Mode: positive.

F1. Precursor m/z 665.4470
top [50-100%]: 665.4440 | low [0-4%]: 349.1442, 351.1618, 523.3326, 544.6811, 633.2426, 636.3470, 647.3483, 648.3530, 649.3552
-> The ion is C32H66NaO12+. This ion alone may not settle the call. It comes off at 5.3 min.

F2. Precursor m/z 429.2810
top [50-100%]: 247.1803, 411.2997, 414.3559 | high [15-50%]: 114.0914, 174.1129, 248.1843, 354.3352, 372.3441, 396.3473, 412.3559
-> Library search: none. No formula scored well. Fragments with one fitting formula: 174.1129 C8H16NO3+, 114.0914 C6H12NO+. It comes off at 5.1 min.

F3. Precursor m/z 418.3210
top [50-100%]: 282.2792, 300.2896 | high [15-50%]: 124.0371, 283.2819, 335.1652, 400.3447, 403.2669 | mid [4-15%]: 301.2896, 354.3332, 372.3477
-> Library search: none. No formula scored well. It comes off at 5.1 min.

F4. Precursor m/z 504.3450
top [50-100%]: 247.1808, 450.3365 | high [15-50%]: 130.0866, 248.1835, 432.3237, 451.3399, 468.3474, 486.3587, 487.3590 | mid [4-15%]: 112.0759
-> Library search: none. No formula scored well. Fragments with one fitting formula: 130.0866 C6H12NO2+, 112.0759 C6H10NO+. It comes off at 5.0 min.

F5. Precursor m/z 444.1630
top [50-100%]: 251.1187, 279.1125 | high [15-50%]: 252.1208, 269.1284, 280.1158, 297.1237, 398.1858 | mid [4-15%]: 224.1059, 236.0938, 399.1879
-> Tentative composition C19H30N3O5S2+. It comes off at 5.0 min.
Fragment ions: 224.1059: C7H18N3O3S+ | 251.1187: C16H15N2O+ | 269.1284: C16H17N2O2+ | 279.1125: C17H15N2O2+ | 297.1237: C17H17N2O3+

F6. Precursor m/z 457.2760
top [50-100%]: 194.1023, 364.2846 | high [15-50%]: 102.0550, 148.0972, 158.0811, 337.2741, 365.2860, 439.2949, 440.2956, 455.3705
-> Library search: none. No formula scored well. Fragments with one fitting formula: 148.0972 C6H14NO3+, 102.0550 C4H8NO2+. It comes off at 5.1 min.

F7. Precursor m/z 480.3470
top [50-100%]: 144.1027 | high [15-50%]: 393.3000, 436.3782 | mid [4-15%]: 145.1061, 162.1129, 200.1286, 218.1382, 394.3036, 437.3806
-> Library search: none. No formula scored well. Fragments with one fitting formula: 162.1129 C7H16NO3+, 144.1027 C7H14NO2+. It comes off at 5.3 min.

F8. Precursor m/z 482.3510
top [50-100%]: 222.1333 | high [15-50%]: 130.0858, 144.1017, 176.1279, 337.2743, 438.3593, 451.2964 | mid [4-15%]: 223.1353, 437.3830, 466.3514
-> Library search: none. No formula scored well. It comes off at 5.3 min.

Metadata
Sample origin: Lecanicillium psalliotae
Instrument: Xevo TQ MS
Study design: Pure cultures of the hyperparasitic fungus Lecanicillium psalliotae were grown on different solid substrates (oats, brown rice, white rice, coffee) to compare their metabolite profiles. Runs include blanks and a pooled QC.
Strain: H35
Medium: brown rice
Project: L psaliote H35 pure compared on three substrates
